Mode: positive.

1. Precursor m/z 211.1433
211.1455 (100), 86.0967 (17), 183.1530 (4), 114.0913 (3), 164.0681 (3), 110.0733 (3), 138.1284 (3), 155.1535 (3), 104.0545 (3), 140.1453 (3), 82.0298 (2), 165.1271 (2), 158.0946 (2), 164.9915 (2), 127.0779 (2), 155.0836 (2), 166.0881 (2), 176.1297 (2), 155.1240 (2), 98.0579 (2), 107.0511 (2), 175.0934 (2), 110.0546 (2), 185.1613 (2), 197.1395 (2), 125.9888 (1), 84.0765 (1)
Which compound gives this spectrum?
Candidate ion formulas, none certain: C11H19N2O2+ (42% of fragment height). Fragments with one fitting formula: 155.1535 C9H19N2+, 138.1284 C9H16N+, 86.0967 C5H12N+. Commonly read as 86.0967 (leucine or isoleucine immonium), though other structures fit. Eluted at 103 s.

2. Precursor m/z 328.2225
185.1654 (100, C10H21N2O+), 116.0713 (81, C5H10NO2+), 136.0743 (65, C8H10NO+), 86.0984 (60), 213.1621 (48), 84.0801 (39, C5H10N+), 107.0491 (37, C7H7O+), 229.1607 (24), 129.1050 (22), 84.0441 (19, C4H6NO+), 326.2096 (18), 110.0704 (16, C5H8N3+), 132.1032 (14), 299.1378 (13), 117.0750 (13), 130.0848 (13, C6H12NO2+), 85.0433 (13), 108.0450 (12, C6H6NO+), 187.1072 (12, C8H15N2O3+), 137.0830 (12, C8H11NO+•), 138.0618 (12), 321.1839 (12), 120.0776 (11), 227.1294 (11, C15H17NO+•), 298.1745 (11, C14H24N3O4+), 303.0528 (11), 114.0478 (11), 217.0732 (11), 221.1387 (11), 308.1263 (11), 286.1590 (11), 186.1687 (10), 110.0235 (10, C5H4NO2+), 184.1077 (10, C8H14N3O2+), 227.1107 (10), 271.1039 (10)
Identity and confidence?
Ion formula probably C16H30N3O4+. Estimated probability 0.84. Eluted at 111 s.
Chance of each structure for C16H29N3O4 [M+H]+: Leu-Val-Pro, CC(C)CC(N)C(=O)NC(C(=O)N1CCCC1C(=O)O)C(C)C: 0.28; Ile-Val-Pro, CCC(C)C(N)C(=O)NC(C(=O)N1CCCC1C(=O)O)C(C)C: 0.14; Val-Ile-Pro, CCC(C)C(NC(=O)C(N)C(C)C)C(=O)N1CCCC1C(=O)O: 0.09; Val-Leu-Pro, CC(C)CC(NC(=O)C(N)C(C)C)C(=O)N1CCCC1C(=O)O: 0.06; other: 0.43

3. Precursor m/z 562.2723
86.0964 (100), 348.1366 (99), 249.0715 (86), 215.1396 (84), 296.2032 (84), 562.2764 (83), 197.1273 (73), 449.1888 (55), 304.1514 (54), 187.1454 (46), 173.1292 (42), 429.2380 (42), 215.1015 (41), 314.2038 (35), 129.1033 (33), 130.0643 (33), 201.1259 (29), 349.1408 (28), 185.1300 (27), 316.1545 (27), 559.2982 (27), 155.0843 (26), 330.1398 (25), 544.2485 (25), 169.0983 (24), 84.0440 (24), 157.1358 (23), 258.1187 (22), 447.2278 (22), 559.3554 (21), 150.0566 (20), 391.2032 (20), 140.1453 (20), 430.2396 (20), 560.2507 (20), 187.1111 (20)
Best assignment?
Fragments with one fitting formula: 130.0643 C9H8N+, 86.0964 C5H12N+, 84.0440 C4H6NO+. Commonly read as 130.0643 (indole methylene), 86.0964 (leucine or isoleucine immonium), 84.0440 (glutamate or glutamine fragment), though other structures fit. Eluted at 110 s.

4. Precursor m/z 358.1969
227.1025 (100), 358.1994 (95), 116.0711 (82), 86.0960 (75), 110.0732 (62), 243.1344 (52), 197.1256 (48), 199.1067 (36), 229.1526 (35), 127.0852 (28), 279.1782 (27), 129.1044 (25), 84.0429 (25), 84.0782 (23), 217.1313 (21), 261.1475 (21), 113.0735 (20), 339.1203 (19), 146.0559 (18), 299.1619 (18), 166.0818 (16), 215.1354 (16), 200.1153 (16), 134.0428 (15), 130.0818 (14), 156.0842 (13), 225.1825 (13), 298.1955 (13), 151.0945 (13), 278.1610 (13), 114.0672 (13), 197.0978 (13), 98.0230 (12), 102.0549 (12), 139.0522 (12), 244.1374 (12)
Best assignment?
Candidate ion formulas, none certain: C16H28N3O6+ (75% of fragment height). Losses from the precursor: C5H7NO3 to 229.1526. Fragments with one fitting formula: 116.0711 C5H10NO2+, 102.0549 C4H8NO2+, 98.0230 C4H4NO2+, 86.0960 C5H12N+. Commonly read as 86.0960 (leucine or isoleucine immonium), though other structures fit. Eluted at 101 s.

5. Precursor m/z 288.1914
129.1030 (100, C6H13N2O+), 86.0966 (48, C5H12N+), 157.1107 (28), 116.0720 (23), 110.0753 (21), 249.1188 (12), 106.0546 (12), 276.1340 (10), 194.0859 (10), 120.0786 (9), 130.1070 (9), 227.1031 (9), 143.1135 (9), 225.0808 (8), 223.1187 (8), 258.1649 (8), 141.1011 (7, C7H13N2O+), 237.1284 (7), 253.1728 (7), 121.0846 (7, C5H13O3+), 201.0694 (7), 228.0604 (7), 250.1050 (7), 259.1257 (7), 278.0969 (7), 130.0677 (7), 174.0882 (7), 129.0794 (6), 243.0716 (6), 180.0810 (6), 215.1118 (6), 241.1553 (6, C12H21N2O3+), 85.0322 (6), 132.1009 (6, C6H14NO2+), 154.0660 (6), 169.0770 (6)
Annotation?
Ion formula probably C13H26N3O4+. Class: Carboxylic acids and derivatives. Estimated probability 0.60. Eluted at 104 s.
Chance of each structure for C13H25N3O4 [M+H]+: Gly-Val-Ile, CCC(C)C(NC(=O)C(NC(=O)CN)C(C)C)C(=O)O: 0.20; Gly-Ile-Val, CCC(C)C(NC(=O)CN)C(=O)NC(C(=O)O)C(C)C: 0.08; Gly-Val-Leu, CC(C)CC(NC(=O)C(NC(=O)CN)C(C)C)C(=O)O: 0.06; other: 0.66

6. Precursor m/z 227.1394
227.1399 (100, C11H19N2O3+ precursor), 199.1442 (15, C10H19N2O2+), 86.0963 (14, C5H12N+), 170.0696 (8), 114.0542 (6, C5H8NO2+), 84.0807 (5, C5H10N+), 86.0591 (4, C4H8NO+), 166.0862 (4, C9H12NO2+), 116.0720 (3), 181.0965 (3, C9H13N2O2+), 129.1022 (3, C6H13N2O+), 115.0948 (3), 210.0851 (2), 181.1287 (2), 186.9538 (2), 137.1118 (2), 145.9341 (2), 171.0725 (2), 114.1006 (2), 153.1392 (2, C9H17N2+), 198.1322 (2), 215.1290 (2), 85.0370 (2), 197.1691 (2), 149.0980 (2), 98.0503 (2), 199.1848 (2), 207.0743 (2), 95.0512 (2), 209.1313 (2), 139.0864 (2, C7H11N2O+), 141.9614 (2), 140.0068 (2), 142.9427 (2), 123.0920 (1, C7H11N2+), 163.9387 (1)
Best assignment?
Ion formula probably C11H19N2O3+. Estimated probability 0.87. Eluted at 100 s.
Chance of each structure for C11H18N2O3 [M+H]+: cyclo(L-Leu-L-4-Hyp), CC(C)CC1NC(=O)C2CC(O)CN2C1=O: 0.18; CCC1C(=O)NCCN1C1CCC1C(=O)O: 0.04; CC(C)CC1N=C(O)C2CCC(O)N2C1=O: 0.03; other: 0.75

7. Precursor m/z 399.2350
399.2353 (100, C17H31N6O5+ precursor), 286.1512 (17, C11H20N5O4+), 86.0965 (7, C5H12N+), 181.0958 (6, C9H13N2O2+), 209.0922 (5, C10H13N2O3+), 115.0875 (3), 268.1419 (3), 287.1513 (3, C15H19N4O2+), 110.0703 (2, C5H8N3+), 129.1015 (2, C6H13N2O+), 284.1397 (2, C16H18N3O2+), 154.0613 (2, C6H8N3O2+), 183.1510 (2), 129.0643 (2), 175.1210 (2), 130.0649 (2, C9H8N+), 120.0830 (2), 252.1042 (2), 289.1174 (2), 354.1678 (2), 173.0944 (1), 155.0803 (1, C7H11N2O2+), 365.1844 (1), 101.0723 (1), 116.0662 (1), 227.1384 (1, C11H19N2O3+), 256.1506 (1), 112.0878 (1), 187.1086 (1, C8H15N2O3+), 368.1774 (1), 251.1156 (1), 240.1438 (1, C10H18N5O2+), 229.1585 (1), 226.1213 (1), 385.2491 (1), 227.0985 (1)
Which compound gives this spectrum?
Ion C17H31N6O5+, likely [M+H]+ of C17H30N6O5; structure open. This scan alone may not settle the call. Estimated probability 0.75. Eluted at 111 s.

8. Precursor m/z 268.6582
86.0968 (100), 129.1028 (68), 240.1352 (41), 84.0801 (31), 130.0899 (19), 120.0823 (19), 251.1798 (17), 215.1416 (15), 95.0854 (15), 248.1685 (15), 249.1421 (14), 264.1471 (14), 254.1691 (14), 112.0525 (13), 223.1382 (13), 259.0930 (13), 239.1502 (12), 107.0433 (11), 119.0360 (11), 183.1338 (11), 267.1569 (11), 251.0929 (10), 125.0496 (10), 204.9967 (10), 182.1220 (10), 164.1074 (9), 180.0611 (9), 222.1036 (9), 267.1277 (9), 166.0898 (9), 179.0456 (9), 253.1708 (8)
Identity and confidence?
Unknown. Eluted at 115 s.

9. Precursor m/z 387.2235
229.1540 (100, C11H21N2O3+), 286.1760 (31, C13H24N3O4+), 86.0959 (19, C5H12N+), 256.1299 (16), 387.2242 (12, C17H31N4O6+ precursor), 120.0787 (12), 86.0582 (10), 145.0966 (9, C6H13N2O2+), 341.2189 (9, C16H29N4O4+), 110.0718 (9, C5H8N3+), 155.0822 (7, C7H11N2O2+), 156.0804 (7, C11H10N+), 159.0693 (7), 136.0753 (6, C8H10NO+), 189.1181 (6), 169.1320 (6, C9H17N2O+), 143.0847 (6, C11H11+), 230.1613 (6), 357.1542 (6), 272.1597 (6, C12H22N3O4+), 129.0999 (6), 213.1749 (6), 340.0562 (6), 129.0707 (5, C10H9+), 287.1709 (5, C12H23N4O4+), 140.9794 (5), 185.1669 (5), 385.6915 (5), 98.0636 (5), 131.0768 (5), 169.0793 (5), 84.0808 (5, C5H10N+), 195.0877 (5, C8H11N4O2+), 374.1569 (5), 176.0167 (4), 201.1295 (4)
Identity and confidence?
Ion C17H31N4O6+, likely [M+H]+ of C17H30N4O6; structure open. Estimated probability 0.83. Eluted at 115 s.
Chance of each structure for C17H30N4O6 [M+H]+: CCC(C)C(NC(=O)C1CCCN1C(=O)CNC(=O)C(N)C(C)O)C(=O)O (in silico): 0.10; other: 0.90

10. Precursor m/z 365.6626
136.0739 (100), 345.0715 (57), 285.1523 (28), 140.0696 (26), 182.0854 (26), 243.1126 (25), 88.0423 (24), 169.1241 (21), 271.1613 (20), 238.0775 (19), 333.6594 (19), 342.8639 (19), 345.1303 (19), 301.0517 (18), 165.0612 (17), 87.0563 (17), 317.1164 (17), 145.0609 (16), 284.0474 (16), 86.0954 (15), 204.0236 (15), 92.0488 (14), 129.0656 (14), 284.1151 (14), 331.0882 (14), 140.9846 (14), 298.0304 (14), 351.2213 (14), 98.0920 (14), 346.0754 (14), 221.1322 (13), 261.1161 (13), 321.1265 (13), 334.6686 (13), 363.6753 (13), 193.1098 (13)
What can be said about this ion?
Fragments with one fitting formula: 92.0488 C6H6N+, 87.0563 C3H7N2O+, 86.0954 C5H12N+. Commonly read as 86.0954 (leucine or isoleucine immonium), though other structures fit. Eluted at 113 s.

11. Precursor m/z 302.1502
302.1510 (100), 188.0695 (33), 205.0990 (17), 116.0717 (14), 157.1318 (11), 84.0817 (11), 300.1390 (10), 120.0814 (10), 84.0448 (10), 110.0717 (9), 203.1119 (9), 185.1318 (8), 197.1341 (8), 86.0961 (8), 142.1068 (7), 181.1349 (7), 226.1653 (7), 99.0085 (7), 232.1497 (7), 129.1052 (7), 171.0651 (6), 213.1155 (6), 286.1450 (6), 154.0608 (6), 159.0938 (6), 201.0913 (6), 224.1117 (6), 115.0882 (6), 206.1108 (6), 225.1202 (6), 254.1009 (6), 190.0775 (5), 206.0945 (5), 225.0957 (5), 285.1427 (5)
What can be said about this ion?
The ion is C16H20N3O3+. This scan alone may not settle the call. Eluted at 106 s.

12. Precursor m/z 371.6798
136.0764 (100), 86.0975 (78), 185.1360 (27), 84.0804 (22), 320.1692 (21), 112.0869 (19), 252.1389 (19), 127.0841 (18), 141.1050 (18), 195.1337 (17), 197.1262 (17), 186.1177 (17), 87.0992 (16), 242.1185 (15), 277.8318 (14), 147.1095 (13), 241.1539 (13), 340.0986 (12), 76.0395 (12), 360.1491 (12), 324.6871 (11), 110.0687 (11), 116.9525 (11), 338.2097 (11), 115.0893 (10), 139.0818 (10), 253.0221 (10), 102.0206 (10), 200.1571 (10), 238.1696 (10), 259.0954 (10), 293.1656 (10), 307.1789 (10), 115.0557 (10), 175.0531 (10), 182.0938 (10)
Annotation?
Fragments with one fitting formula: 136.0764 C8H10NO+, 84.0804 C5H10N+, 76.0395 C2H6NO2+. Commonly read as 136.0764 (tyrosine immonium), 84.0804 (lysine or pipecolate immonium), though other structures fit. Eluted at 116 s.

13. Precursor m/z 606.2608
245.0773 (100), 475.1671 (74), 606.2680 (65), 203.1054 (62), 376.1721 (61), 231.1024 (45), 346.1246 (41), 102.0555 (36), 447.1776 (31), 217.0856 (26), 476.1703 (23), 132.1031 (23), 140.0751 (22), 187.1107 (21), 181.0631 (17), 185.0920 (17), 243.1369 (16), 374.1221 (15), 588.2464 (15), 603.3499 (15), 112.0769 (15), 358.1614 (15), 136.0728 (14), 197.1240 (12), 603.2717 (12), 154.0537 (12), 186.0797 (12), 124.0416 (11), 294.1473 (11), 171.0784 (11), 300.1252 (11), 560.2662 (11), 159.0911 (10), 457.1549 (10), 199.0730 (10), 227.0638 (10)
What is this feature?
Candidate ion formulas, none certain: C24H40N5O13+ (84% of fragment height). Losses from the precursor: H2O to 588.2464. Fragments with one fitting formula: 159.0911 C10H11N2+, 102.0555 C4H8NO2+. Eluted at 106 s.

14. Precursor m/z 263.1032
120.0814 (100), 91.0540 (56, C7H7+), 245.0916 (52, C13H13N2O3+), 175.0886 (39), 116.0714 (32, C5H10NO2+), 86.0947 (30), 84.0790 (25), 203.0844 (24), 86.0616 (19), 170.0603 (18, C11H8NO+), 129.1033 (17), 244.1649 (17), 110.0747 (15), 98.0548 (12), 136.0900 (10), 189.0844 (9), 130.0649 (9, C9H8N+), 205.0878 (9), 254.1510 (9), 87.1066 (9), 134.1515 (9), 182.0851 (9), 195.0895 (9), 121.0793 (8), 140.0040 (8), 171.0736 (8), 137.0773 (8), 199.1143 (8), 240.1508 (8), 240.0086 (8), 141.0592 (7), 155.0697 (7, C8H11O3+), 166.0631 (7), 157.0603 (7, C6H9N2O3+), 173.0737 (7), 246.0943 (7)
What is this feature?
Ion C13H15N2O4+, likely [M+H]+ of C13H14N2O4; structure open. Estimated probability 0.79. Eluted at 107 s.
Chance of each structure: O=C(O)CC1NC(=O)C(Cc2ccccc2)NC1=O as [M+H]+: 0.19; Asp-Phe, NC(CC(=O)O)C(=O)NC(Cc1ccccc1)C(=O)O as [M+H-H2O]+: 0.04; other: 0.77

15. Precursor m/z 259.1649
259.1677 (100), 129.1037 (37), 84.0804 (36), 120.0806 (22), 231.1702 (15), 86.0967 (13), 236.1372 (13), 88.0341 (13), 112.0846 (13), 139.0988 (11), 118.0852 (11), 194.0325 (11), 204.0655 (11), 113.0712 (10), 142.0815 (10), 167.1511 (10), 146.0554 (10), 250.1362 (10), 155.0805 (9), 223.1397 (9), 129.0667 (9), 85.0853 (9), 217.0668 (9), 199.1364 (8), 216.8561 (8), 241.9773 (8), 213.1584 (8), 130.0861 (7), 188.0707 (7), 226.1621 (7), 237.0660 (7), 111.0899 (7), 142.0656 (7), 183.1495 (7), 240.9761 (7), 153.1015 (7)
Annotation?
Losses from the precursor: CO to 231.1702, CH2O2 to 213.1584. Fragments with one fitting formula: 118.0852 C5H12NO2+, 113.0712 C5H9N2O+, 86.0967 C5H12N+, 84.0804 C5H10N+. Commonly read as 86.0967 (leucine or isoleucine immonium), 84.0804 (lysine or pipecolate immonium), though other structures fit. Eluted at 115 s.

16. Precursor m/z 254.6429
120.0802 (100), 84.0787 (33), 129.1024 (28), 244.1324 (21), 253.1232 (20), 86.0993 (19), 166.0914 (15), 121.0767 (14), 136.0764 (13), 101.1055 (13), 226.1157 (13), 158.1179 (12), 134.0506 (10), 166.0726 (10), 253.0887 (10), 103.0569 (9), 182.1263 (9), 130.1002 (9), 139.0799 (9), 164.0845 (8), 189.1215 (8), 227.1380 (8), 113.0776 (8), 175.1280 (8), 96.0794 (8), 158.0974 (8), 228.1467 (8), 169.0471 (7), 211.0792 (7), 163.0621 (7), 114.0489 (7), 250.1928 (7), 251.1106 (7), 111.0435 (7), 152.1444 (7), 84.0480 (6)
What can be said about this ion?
Not annotated. Eluted at 112 s.

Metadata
Study organism: Homo sapiens
MS platform: maXis
Run details: strain: Staphylococcus epidermidis NIHLM067; medium: reinforced clostridial medium; setting: aerobic; extract: SPE, 100% methanol elution; method: C18 reverse phase, positive ESI, maXis Impact HD; material: culture supernatant
Title: HMP cultures full set
